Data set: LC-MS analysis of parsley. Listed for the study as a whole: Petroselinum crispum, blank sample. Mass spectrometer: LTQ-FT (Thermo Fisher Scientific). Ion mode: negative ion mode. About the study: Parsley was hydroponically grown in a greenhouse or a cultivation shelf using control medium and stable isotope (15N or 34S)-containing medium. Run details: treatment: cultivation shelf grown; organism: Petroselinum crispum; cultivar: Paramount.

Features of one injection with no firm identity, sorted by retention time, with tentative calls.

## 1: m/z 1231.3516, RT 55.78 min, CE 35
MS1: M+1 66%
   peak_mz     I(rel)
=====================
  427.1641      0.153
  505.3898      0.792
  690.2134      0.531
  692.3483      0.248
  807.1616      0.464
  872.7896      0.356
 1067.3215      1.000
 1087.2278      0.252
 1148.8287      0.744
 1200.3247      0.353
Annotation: Ion formula probably C60H63O28-. Another ion of the same compound would help confirm this.

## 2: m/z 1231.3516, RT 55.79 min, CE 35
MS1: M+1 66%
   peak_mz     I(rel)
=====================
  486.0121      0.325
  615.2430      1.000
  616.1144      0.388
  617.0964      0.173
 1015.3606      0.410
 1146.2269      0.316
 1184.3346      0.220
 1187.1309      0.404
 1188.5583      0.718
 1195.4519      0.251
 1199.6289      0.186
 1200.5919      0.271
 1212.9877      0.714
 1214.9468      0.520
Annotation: Ion formula probably C60H63O28-. Another ion of the same compound would help confirm this. Much of the strong signal is not assigned to this ion.

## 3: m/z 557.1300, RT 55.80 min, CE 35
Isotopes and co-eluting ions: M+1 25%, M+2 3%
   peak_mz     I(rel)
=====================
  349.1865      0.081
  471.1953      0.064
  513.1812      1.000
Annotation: Ion formula probably C27H25O13-. A better scan would help confirm this. Much of the strong signal is not assigned to this ion.

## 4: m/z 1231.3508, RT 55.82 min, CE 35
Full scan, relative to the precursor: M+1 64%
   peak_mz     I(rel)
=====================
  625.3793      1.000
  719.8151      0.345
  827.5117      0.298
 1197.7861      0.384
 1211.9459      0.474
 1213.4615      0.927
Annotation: Ion formula probably C60H63O28-. Another ion of the same compound would help confirm this. Much of the strong signal is not assigned to this ion.

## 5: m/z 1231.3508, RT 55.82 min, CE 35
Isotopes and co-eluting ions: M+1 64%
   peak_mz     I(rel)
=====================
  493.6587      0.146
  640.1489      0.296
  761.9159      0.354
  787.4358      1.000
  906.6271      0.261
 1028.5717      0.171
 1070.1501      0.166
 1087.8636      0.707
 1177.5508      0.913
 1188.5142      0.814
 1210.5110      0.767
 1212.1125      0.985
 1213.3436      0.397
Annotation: Ion formula probably C60H63O28-. Another ion of the same compound would help confirm this. Much of the strong signal is not assigned to this ion.

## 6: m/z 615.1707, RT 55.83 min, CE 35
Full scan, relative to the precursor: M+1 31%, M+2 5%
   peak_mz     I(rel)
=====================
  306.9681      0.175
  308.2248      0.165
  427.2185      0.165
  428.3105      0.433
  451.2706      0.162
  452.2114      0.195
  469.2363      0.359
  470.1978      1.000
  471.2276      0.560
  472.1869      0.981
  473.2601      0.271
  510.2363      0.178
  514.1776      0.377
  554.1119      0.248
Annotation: Composition C30H31O14-; not identified further. A better scan would help confirm this. Much of the strong signal is not assigned to this ion.

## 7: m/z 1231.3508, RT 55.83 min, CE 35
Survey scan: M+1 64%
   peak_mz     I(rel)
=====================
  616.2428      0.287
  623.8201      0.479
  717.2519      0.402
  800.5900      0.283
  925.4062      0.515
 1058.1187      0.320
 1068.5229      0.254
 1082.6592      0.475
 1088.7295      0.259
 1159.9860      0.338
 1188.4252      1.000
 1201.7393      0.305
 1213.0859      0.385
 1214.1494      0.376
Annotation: Ion formula probably C60H63O28-. Much of the strong signal is not assigned to this ion.

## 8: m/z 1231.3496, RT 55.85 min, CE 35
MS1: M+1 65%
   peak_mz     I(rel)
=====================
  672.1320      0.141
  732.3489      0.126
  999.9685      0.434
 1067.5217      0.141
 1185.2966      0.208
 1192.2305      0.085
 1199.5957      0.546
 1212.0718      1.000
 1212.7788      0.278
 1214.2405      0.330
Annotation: Ion formula probably C60H63O28-. Another ion of the same compound would help confirm this. Much of the strong signal is not assigned to this ion.
